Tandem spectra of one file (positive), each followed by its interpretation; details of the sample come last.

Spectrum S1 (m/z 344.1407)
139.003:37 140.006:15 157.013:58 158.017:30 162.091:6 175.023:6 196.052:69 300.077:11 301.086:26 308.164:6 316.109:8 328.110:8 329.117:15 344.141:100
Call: Tentative composition C20H23ClNO2+. This ion alone may not settle the call. Retention 371 s.

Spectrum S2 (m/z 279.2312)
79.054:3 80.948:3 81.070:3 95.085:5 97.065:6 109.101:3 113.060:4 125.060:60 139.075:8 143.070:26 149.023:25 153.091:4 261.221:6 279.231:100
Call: Tentative composition C18H31O2+. Retention 372 s.
Peak formulas, by exact mass: 79.054: C6H7+ | 81.070: C6H9+ (loss of C12H22O2) | 95.085: C7H11+ (loss of C11H20O2) | 97.065: C6H9O+ (loss of C12H22O) | 109.101: C8H13+ (loss of C10H18O2) | 113.060: C6H9O2+ (loss of C12H22) | 125.060: C7H9O2+ (loss of C11H22) | 139.075: C8H11O2+ (loss of C10H20) | 153.091: C9H13O2+ (loss of C9H18) | 261.221: C18H29O+ (loss of H2O) | 279.231: C18H31O2+ (precursor)

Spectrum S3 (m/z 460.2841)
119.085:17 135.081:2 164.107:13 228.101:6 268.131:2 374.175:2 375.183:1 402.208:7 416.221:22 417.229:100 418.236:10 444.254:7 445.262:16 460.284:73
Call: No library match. Candidate ion formulas, none certain: C30H38NO3+ (89% of fragment height). Top candidate: [M+H]+ of C30H37NO3. Under C30H38NO3+: assigned ions: 444.254 C29H34NO3+, 418.236 C27H32NO3+, 416.221 C27H30NO3+, 402.208 C26H28NO3+, 228.101 C14H14NO2+, 164.107 C10H14NO+, 119.085 C9H11+. Retention 373 s.

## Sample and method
Organism or sample type: Homo sapiens
Instrument: Q Exactive
Study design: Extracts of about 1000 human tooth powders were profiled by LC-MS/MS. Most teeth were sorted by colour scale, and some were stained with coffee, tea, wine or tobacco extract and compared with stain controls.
This injection: extract: methanol-water (1:1); clinical group: no disease reported; material: tooth powder; method: C18 reverse phase, ESI positive, Q Exactive
Dataset: phase2 1000 teeth
Keywords: Teeth, Stains
MassIVE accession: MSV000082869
